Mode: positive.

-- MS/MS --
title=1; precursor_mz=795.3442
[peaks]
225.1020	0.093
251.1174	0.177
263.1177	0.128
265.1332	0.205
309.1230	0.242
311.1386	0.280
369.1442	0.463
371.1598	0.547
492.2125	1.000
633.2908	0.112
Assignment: Precursor loses C6H10O5 to 633.2908. No confident formula. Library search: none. Energy setting: 27.5.

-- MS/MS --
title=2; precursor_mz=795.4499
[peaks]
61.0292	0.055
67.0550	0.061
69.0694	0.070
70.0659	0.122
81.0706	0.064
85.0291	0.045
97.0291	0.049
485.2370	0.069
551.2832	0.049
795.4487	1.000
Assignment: By mass alone: 97.0291 C5H5O2+, 85.0291 C4H5O2+. No confident formula. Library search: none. Energy setting: 27.5.

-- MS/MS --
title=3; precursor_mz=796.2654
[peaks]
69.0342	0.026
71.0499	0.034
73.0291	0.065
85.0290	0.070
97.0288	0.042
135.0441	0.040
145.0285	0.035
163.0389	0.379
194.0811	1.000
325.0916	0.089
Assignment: Ion formula probably C36H46NO19+. Confidence 0.59. Energy setting: 27.5.
Fragment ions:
- 73.0291 C3H5O2+
- 85.0290 C4H5O2+
- 97.0288 C5H5O2+
- 135.0441 C8H7O2+
- 163.0389 C9H7O3+
- 194.0811 C10H12NO3+
- 325.0916 C15H17O8+

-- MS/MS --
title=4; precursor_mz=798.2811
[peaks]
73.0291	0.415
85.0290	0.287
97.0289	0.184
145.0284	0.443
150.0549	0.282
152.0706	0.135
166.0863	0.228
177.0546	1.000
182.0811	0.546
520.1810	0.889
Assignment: Ion C36H48NO19+, likely [M+H]+ of C36H47NO19; structure open. Confidence 0.81. Energy setting: 27.5.
Fragment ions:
- 73.0291 C3H5O2+
- 85.0290 C4H5O2+
- 97.0289 C5H5O2+
- 145.0284 C9H5O2+
- 150.0549 C8H8NO2+
- 152.0706 C8H10NO2+
- 166.0863 C9H12NO2+
- 177.0546 C10H9O3+
- 182.0811 C9H12NO3+
- 520.1810 C25H30NO11+

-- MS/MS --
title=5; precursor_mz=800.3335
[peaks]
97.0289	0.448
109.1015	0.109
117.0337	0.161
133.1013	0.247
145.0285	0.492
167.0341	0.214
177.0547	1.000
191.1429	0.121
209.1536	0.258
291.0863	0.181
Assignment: Ion C37H54NO18+, likely [M+NH4]+ of C37H50O18; structure open. Confidence 0.88. Energy setting: 27.5.
Fragment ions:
- 97.0289 C5H5O2+
- 109.1015 C8H13+
- 117.0337 C8H5O+
- 133.1013 C10H13+
- 145.0285 C9H5O2+
- 167.0341 C8H7O4+
- 177.0547 C10H9O3+
- 191.1429 C13H19O+
- 209.1536 C13H21O2+
- 291.0863 C15H15O6+

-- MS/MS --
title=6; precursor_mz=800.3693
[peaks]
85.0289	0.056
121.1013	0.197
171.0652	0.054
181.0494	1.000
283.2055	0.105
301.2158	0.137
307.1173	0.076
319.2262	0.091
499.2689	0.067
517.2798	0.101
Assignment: By mass alone: 121.1013 C9H13+, 85.0289 C4H5O2+. No confident formula. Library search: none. Energy setting: 27.5.

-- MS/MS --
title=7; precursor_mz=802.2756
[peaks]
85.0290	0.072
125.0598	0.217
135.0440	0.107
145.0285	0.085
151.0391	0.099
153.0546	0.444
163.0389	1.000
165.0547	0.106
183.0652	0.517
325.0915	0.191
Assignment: By mass alone: 153.0546 C8H9O3+, 125.0598 C7H9O2+, 85.0290 C4H5O2+. No confident formula. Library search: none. Energy setting: 27.5.

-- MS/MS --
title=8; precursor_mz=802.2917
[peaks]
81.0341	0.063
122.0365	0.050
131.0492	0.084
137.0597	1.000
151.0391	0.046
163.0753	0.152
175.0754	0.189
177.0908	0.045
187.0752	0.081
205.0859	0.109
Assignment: Ion formula probably C39H48NO17+. Confidence 0.83. Energy setting: 27.5.
Fragment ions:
- 81.0341 C5H5O+
- 131.0492 C9H7O+
- 137.0597 C8H9O2+
- 151.0391 C8H7O3+
- 163.0753 C10H11O2+
- 175.0754 C11H11O2+
- 177.0908 C11H13O2+
- 187.0752 C12H11O2+
- 205.0859 C12H13O3+

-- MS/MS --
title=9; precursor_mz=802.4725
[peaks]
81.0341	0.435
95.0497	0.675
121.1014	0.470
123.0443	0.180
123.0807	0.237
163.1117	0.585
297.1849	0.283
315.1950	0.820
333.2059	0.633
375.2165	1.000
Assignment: By mass alone: 163.1117 C11H15O+, 123.0807 C8H11O+, 123.0443 C7H7O2+, 121.1014 C9H13+, 95.0497 C6H7O+, 81.0341 C5H5O+. No confident formula. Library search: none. Energy setting: 27.5.

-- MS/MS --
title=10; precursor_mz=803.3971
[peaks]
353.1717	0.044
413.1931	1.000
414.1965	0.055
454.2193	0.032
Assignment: Ion formula probably C44H60NaO12+. Likely class: Prenol lipids. Confidence 0.79. Energy setting: 27.5.
Fragment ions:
- 353.1717 C20H26NaO4+
- 413.1931 C22H30NaO6+

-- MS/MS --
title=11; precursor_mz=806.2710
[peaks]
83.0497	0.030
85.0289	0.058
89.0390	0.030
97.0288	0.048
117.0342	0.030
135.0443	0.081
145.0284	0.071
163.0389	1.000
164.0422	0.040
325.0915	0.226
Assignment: Ion C34H48NO21+, likely [M+NH4]+ of C34H44O21; structure open. Confidence 0.79. Energy setting: 27.5.
Fragment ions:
- 85.0289 C4H5O2+
- 97.0288 C5H5O2+
- 135.0443 C8H7O2+
- 145.0284 C9H5O2+
- 163.0389 C9H7O3+
- 325.0915 C15H17O8+

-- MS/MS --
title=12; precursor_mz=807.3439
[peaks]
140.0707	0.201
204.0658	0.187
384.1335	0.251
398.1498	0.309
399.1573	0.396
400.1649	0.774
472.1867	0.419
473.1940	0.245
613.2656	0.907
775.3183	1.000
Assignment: Precursor loses CH4O to 775.3183. By mass alone: 140.0707 C7H10NO2+. No confident formula. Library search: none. Energy setting: 27.5.

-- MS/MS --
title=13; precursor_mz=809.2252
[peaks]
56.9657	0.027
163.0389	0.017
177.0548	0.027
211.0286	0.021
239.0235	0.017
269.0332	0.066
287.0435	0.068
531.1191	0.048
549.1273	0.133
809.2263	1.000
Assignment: No confident formula. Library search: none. Energy setting: 27.5.

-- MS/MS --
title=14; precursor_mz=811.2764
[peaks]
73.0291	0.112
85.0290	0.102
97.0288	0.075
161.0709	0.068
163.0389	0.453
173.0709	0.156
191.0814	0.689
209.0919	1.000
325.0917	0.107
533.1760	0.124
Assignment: By mass alone: 97.0288 C5H5O2+, 85.0290 C4H5O2+. No confident formula. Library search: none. Energy setting: 27.5.

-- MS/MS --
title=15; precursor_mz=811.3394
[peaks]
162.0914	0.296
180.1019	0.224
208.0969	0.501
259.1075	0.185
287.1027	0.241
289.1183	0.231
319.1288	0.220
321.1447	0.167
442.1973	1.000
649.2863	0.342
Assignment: Precursor loses C6H10O5 to 649.2863. No confident formula. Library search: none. Energy setting: 27.5.

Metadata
Species named by the depositors: Leonurus japonicus
Instrument: Q Exactive
Title: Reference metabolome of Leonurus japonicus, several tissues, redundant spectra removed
